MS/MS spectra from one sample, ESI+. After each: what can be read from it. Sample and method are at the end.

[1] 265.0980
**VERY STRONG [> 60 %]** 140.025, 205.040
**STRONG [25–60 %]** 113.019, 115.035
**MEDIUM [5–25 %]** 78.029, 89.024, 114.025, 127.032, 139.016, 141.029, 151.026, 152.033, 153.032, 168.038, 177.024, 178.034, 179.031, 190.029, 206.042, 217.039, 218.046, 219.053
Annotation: Ion C16H13N2O2+, likely [M+H]+ of C16H12N2O2; structure open. This scan alone may not settle the call. Estimated probability 0.79. RT = 1.3 min.
Chance of each structure for C16H12N2O2 [M+H]+: Perlolyrine, OCc1ccc(-c2nccc3c2[nH]c2ccccc23)o1: 0.34; OCc1ccc(-c2nccc3[nH]c4ccccc4c23)o1: 0.03; something else: 0.63

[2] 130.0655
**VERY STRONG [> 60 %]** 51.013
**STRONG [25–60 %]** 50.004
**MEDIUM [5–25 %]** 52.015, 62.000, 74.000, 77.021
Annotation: The ion is C9H8N+. This scan alone may not settle the call. Much of the strong signal is not assigned to this ion. RT = 1.3 min

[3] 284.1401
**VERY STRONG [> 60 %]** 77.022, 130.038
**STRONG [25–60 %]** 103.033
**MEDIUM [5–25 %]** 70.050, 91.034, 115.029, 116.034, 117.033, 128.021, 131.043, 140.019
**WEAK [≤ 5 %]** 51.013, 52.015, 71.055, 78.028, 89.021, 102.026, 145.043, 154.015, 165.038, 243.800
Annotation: Likely cyclo(L-Trp-L-Pro), O=C1NC(Cc2c[nH]c3ccccc23)C(=O)N2CCCC12 or a close isomer (C16H17N3O2, [M+H]+). This scan alone may not settle the call. Estimated probability 0.74. RT = 1.3 min.
Chance of each structure for C16H17N3O2 [M+H]+: cyclo(L-Trp-L-Pro), O=C1NC(Cc2c[nH]c3ccccc23)C(=O)N2CCCC12: 0.74; something else: 0.26
Assigned peaks: 130.038 C7H4N3+ loss of C9H14O2

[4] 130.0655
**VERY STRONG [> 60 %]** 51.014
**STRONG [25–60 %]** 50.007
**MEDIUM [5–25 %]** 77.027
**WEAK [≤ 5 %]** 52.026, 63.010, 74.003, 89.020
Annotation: Best ion formula, uncertain: C9H8N+. Much of the strong signal is not assigned to this ion. RT = 1.3 min

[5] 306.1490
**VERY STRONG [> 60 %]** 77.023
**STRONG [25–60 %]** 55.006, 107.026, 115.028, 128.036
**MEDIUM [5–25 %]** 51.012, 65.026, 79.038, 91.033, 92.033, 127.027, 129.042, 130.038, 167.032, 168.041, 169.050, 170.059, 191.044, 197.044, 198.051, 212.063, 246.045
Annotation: Low-mass fragments fit 79.038 C2H7O3+, 77.023 C2H5O3+. RT = 1.3 min

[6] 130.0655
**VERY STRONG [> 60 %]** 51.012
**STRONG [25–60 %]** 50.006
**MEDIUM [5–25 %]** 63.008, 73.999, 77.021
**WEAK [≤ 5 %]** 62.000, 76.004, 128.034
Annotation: Best ion formula, uncertain: C9H8N+. This scan alone may not settle the call. Much of the strong signal is not assigned to this ion. RT = 1.3 min

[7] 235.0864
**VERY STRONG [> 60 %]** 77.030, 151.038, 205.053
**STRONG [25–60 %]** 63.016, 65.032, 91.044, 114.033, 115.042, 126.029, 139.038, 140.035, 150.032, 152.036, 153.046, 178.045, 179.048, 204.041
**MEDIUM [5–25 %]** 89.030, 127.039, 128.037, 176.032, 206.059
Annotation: Best ion formula, uncertain: C15H11N2O+. This scan alone may not settle the call. Much of the strong signal is not assigned to this ion. RT = 1.4 min

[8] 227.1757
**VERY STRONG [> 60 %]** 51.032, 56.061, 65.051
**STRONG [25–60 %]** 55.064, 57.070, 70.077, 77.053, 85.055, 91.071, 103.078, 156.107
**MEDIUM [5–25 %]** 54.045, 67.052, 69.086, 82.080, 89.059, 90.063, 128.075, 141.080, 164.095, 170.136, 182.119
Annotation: Best ion formula, uncertain: C12H23N2O2+. This scan alone may not settle the call. Much of the strong signal is not assigned to this ion. RT = 1.4 min

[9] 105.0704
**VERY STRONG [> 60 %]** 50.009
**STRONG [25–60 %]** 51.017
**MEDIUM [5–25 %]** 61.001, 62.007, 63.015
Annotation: The ion is C8H9+. Much of the strong signal is not assigned to this ion. RT = 1.4 min

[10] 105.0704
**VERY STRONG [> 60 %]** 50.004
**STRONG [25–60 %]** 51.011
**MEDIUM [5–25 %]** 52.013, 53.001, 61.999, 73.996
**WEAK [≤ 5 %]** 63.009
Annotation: Best ion formula, uncertain: C8H9+. Much of the strong signal is not assigned to this ion. RT = 1.5 min

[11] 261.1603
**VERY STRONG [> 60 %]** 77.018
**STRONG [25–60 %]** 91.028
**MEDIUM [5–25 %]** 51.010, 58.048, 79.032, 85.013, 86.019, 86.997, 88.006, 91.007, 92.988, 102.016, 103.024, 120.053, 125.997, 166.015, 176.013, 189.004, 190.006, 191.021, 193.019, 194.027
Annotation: Best ion formula, uncertain: C15H21N2O2+. This scan alone may not settle the call. Much of the strong signal is not assigned to this ion. RT = 1.5 min

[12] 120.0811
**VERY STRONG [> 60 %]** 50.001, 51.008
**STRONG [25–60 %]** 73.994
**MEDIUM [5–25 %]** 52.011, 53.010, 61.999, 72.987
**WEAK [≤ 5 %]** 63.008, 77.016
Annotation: Best ion formula, uncertain: C8H10N+. This scan alone may not settle the call. Much of the strong signal is not assigned to this ion. RT = 1.5 min

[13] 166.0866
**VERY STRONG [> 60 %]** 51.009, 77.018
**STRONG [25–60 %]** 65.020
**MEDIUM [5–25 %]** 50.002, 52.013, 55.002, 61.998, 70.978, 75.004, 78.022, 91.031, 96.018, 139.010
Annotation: Ion C9H12NO2+, likely [M+H]+ of C9H11NO2; structure open. Much of the strong signal is not assigned to this ion. RT = 1.5 min

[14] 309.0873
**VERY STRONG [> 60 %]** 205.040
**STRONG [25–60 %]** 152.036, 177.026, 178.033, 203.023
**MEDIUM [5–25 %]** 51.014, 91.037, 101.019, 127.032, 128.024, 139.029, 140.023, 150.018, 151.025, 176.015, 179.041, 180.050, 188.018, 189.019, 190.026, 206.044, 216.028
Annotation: Ion C17H13N2O4+, likely [M+H]+ of C17H12N2O4; structure open. This scan alone may not settle the call. Estimated probability 0.89. RT = 1.6 min.
Chance of each structure for C17H12N2O4 [M+H]+: Flazin, O=C(O)c1cc2c([nH]c3ccccc32)c(-c2ccc(CO)o2)n1: 0.32; O=C(O)C(=Cc1c[nH]c2ncccc12)c1ccc2c(c1)OCO2: 0.03; something else: 0.65
Assigned peaks: 150.018 C7H4NO3+ loss of C10H9NO; 216.028 C11H6NO4+ loss of C6H7N

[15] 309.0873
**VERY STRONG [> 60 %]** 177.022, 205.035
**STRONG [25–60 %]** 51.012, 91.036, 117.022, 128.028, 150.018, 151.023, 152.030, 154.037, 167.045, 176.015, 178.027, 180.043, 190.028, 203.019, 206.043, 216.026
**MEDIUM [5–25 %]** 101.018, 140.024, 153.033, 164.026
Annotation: Tentatively COC(=O)C1(O)c2ccccc2N=C2C(=O)c3ccccc3N21 (C17H12N2O4, [M+H]+). This scan alone may not settle the call. Estimated probability 0.63. RT = 1.6 min.
Chance of each structure for C17H12N2O4 [M+H]+: COC(=O)C1(O)c2ccccc2N=C2C(=O)c3ccccc3N21: 0.63; something else: 0.37
Assigned peaks: 150.018 C7H4NO3+ loss of C10H9NO; 167.045 C7H7N2O3+ loss of C10H6O; 206.043 C10H8NO4+ loss of C7H5N; 216.026 C11H6NO4+ loss of C6H7N

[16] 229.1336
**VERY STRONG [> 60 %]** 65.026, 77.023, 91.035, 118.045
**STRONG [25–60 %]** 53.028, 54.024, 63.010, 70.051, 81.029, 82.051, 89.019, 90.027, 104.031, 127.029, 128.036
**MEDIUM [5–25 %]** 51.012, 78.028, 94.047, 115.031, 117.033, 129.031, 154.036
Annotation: Best ion formula, uncertain: C14H17N2O+. This scan alone may not settle the call. Much of the strong signal is not assigned to this ion. RT = 1.6 min

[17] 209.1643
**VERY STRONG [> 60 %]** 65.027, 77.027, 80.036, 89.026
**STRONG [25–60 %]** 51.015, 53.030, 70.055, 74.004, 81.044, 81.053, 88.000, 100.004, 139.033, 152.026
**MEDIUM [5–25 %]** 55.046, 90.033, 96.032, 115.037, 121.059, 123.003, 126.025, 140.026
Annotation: Best ion formula, uncertain: C12H21N2O+. Another ion of the same compound would help confirm this. Much of the strong signal is not assigned to this ion. RT = 1.6 min

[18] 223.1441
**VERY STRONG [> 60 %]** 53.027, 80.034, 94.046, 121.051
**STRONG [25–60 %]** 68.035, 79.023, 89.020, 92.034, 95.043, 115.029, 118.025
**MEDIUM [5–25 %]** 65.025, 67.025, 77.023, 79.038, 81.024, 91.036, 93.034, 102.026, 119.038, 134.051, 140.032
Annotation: Best ion formula, uncertain: C12H19N2O2+. This scan alone may not settle the call. Much of the strong signal is not assigned to this ion. RT = 1.6 min

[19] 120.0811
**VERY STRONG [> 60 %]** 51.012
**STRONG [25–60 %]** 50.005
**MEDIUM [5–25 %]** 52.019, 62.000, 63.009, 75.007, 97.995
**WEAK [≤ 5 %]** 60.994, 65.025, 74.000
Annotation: The ion is C8H10N+. This scan alone may not settle the call. Much of the strong signal is not assigned to this ion. RT = 1.6 min

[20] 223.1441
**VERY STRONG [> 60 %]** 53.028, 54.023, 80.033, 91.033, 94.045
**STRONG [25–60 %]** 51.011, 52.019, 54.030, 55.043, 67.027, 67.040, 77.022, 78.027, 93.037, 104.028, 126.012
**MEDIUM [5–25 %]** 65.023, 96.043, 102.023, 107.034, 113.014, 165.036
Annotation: Best ion formula, uncertain: C12H19N2O2+. This scan alone may not settle the call. Much of the strong signal is not assigned to this ion. RT = 1.6 min

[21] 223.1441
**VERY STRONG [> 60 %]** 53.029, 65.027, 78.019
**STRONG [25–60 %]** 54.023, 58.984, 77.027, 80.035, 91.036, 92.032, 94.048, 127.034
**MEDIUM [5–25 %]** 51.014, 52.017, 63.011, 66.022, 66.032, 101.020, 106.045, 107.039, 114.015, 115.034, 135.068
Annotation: Best ion formula, uncertain: C12H19N2O2+. This scan alone may not settle the call. Much of the strong signal is not assigned to this ion. RT = 1.6 min

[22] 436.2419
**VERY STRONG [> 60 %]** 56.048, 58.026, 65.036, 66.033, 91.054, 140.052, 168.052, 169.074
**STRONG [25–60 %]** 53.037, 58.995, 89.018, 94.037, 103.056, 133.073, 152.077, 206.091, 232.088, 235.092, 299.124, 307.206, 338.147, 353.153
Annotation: Low-mass fragments fit 91.054 C7H7+, 56.048 C3H6N+. Possible markers: 91.054 (benzyl or tropylium). RT = 1.7 min

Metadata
Organism: Antarctic bacteria
Acquired on: Agilent QTOF
Medium: YES
Treatment: lipopolysaccharide (LPS)
Title: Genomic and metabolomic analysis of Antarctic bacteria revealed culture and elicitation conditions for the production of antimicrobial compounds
Tags: Metabolome, Antarctic, Bacteria
